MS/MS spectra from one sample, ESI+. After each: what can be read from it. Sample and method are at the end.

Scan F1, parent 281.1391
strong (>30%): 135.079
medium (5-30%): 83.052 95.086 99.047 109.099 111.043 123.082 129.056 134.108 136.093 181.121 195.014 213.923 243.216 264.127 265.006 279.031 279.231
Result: Ion formula probably C15H21O5+. This scan alone may not settle the call. Retention time: 7.5 min.

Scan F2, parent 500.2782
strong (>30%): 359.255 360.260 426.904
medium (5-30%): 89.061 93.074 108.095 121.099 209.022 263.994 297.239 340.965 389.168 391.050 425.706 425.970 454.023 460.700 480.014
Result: Ion formula probably C25H43NO7P+. Some main peaks are unassigned, so the spectrum may be mixed. Retention time: 7.6 min.

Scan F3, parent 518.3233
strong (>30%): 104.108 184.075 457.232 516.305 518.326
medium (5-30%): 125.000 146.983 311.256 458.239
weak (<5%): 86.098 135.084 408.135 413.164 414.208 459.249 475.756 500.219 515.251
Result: Ion formula probably C26H49NO7P+. This scan alone may not settle the call. Retention time: 7.8 min.

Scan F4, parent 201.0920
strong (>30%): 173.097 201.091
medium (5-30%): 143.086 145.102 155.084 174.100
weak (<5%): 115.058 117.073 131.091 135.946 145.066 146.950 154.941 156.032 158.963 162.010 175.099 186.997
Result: Ion formula probably C13H13O2+. This scan alone may not settle the call. Estimated probability 0.86. Retention time: 7.8 min.
Peak formulas, by exact mass: m/z 143.086 C11H11+ (C2H2O2 lost) | m/z 145.102 C11H13+ (C2O2 lost) | m/z 173.097 C12H13O+ (CO lost) | m/z 201.091 C13H13O2+ (precursor)

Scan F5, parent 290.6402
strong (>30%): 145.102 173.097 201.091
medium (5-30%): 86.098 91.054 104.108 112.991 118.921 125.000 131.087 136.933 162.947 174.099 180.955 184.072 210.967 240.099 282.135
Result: Unassigned. Retention time: 7.8 min.

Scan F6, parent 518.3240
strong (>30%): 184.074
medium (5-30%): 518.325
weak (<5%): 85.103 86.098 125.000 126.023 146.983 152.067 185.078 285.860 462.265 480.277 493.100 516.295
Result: A weak lead: LPC 18:3, C26H48NO7P, [M+H]+. This scan alone may not settle the call. Estimated probability 0.54. Retention time: 7.7 min.
Peak formulas, by exact mass: m/z 125.000 C2H6O4P+ | m/z 184.074 C5H15NO4P+ | m/z 518.325 C26H49NO7P+ (precursor)

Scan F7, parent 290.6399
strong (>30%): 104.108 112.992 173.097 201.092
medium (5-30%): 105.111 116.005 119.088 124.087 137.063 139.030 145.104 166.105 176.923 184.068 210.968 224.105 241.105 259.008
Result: Unknown. Retention time: 7.8 min.

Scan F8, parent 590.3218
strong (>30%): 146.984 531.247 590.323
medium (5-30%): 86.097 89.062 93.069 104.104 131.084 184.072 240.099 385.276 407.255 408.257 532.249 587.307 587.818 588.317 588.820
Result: Ion formula probably C30H50NNaO7P+. This scan alone may not settle the call. Retention time: 8.0 min.

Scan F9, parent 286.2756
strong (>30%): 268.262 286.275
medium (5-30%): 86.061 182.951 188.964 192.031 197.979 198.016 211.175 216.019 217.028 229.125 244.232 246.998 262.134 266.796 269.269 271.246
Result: Composition C17H36NO2+; not identified further. This scan alone may not settle the call. Retention time: 7.4 min.

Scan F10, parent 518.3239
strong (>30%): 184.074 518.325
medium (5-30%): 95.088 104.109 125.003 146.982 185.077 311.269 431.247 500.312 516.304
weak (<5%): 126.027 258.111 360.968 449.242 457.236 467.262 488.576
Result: Composition C26H49NO7P+; not identified further. This scan alone may not settle the call. Estimated probability 0.91. Retention time: 7.7 min.
Peak formulas, by exact mass: m/z 184.074 C5H15NO4P+ | m/z 258.111 C8H21NO6P+ | m/z 518.325 C26H49NO7P+ (precursor)

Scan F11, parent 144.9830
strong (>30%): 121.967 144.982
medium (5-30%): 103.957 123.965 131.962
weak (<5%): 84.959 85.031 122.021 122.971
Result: Reads as inorganic or metal-containing ion. Estimated probability 0.80. Retention time: 7.3 min.

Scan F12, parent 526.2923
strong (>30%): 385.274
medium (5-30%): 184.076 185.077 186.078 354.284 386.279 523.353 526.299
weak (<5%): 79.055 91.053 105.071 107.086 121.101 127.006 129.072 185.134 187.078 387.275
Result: Composition C27H45NO7P+; not identified further. Retention time: 8.0 min.

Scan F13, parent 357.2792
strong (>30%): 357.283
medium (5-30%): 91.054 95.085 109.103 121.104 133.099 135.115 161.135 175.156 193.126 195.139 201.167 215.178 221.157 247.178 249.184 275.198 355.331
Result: Composition C24H37O2+; not identified further. This scan alone may not settle the call. Retention time: 7.6 min.

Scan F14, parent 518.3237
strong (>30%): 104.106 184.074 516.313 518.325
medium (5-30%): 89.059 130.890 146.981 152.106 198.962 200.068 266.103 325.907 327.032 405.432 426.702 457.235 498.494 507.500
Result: A weak lead: LPC 18:3, C26H48NO7P, [M+H]+. Retention time: 7.9 min.

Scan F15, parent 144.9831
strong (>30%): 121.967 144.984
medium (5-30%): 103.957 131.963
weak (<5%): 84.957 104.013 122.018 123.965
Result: Reads as inorganic or metal-containing ion. This scan alone may not settle the call. Estimated probability 0.62. Retention time: 7.9 min.

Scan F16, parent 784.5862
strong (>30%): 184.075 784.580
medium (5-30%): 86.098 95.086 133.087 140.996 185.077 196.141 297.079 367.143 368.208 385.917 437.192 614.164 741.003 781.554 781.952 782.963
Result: Likely formula C44H82NO8P ([M+H]+, ion C44H83NO8P+). Class: Glycerophospholipids. Estimated probability 0.82. Retention time: 7.7 min.
Peak formulas, by exact mass: m/z 95.086 C7H11+ | m/z 140.996 C2H6O5P+ | m/z 184.075 C5H15NO4P+

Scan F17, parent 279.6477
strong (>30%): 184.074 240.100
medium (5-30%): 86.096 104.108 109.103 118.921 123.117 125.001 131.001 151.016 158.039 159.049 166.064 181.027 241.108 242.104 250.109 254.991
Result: No annotation. Retention time: 8.0 min.

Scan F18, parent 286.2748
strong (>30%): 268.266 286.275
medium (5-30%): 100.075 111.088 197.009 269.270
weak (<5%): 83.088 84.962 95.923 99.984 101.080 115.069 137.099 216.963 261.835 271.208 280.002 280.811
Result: Likely formula C17H35NO2 ([M+H]+, ion C17H36NO2+). Estimated probability 0.82. Retention time: 7.4 min.
Peak formulas, by exact mass: m/z 268.266 C17H34NO+ (H2O lost) | m/z 286.275 C17H36NO2+ (precursor)

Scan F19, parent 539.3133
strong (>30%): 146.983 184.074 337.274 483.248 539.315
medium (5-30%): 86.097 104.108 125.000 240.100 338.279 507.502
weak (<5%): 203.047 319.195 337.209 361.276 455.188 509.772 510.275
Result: Fragments with one fitting formula: 104.108 C5H14NO+, 86.097 C5H12N+. Retention time: 8.0 min.

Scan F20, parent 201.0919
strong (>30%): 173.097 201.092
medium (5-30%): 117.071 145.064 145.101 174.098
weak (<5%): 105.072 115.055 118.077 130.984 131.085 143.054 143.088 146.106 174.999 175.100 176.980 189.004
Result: Ion formula probably C13H13O2+. This scan alone may not settle the call. Estimated probability 0.86. Retention time: 7.8 min.
Peak formulas, by exact mass: m/z 117.071 C9H9+ (C4H4O2 lost) | m/z 145.101 C11H13+ (C2O2 lost) | m/z 173.097 C12H13O+ (CO lost) | m/z 201.092 C13H13O2+ (precursor)

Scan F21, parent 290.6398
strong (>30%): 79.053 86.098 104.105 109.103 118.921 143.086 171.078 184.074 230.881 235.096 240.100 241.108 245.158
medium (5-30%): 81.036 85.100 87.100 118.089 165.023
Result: Fragments with one fitting formula: 86.098 C5H12N+. Retention time: 7.7 min.

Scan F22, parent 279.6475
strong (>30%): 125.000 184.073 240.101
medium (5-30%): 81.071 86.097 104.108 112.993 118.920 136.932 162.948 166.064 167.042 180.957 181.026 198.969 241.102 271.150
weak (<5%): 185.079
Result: No confident match or formula. Retention time: 8.0 min.

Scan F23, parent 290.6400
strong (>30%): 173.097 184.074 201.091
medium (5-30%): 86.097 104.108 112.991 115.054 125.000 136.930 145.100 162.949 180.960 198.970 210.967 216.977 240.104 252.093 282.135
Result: Fragments with one fitting formula: 86.097 C5H12N+. Retention time: 7.8 min.

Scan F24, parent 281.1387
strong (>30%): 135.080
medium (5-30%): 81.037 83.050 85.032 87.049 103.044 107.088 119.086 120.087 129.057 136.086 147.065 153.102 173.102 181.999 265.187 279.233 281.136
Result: Ion formula probably C15H21O5+. This scan alone may not settle the call. Retention time: 7.4 min.

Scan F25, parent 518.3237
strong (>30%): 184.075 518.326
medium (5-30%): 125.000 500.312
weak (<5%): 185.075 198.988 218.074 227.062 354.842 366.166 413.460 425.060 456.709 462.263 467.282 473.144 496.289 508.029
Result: Likely the lipid LPC 18:3 (C26H48NO7P, [M+H]+). Estimated probability 0.78. Retention time: 7.6 min.
Peak formulas, by exact mass: m/z 125.000 C2H6O4P+ | m/z 184.075 C5H15NO4P+ | m/z 518.326 C26H49NO7P+ (precursor)

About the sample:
Organism or sample type: Mus musculus
Mass spectrometer: maXis 4G
Study design: Plasma from portal vein and peripheral blood of germ-free and specific-pathogen-free mice was profiled to see how the gut microbiota shapes circulating metabolites such as bile acids. Each sample was run undiluted and at 10x dilution.
This injection: extract: methanol; dose: undiluted; setting: specific-pathogen-free; material: portal vein blood plasma
Study: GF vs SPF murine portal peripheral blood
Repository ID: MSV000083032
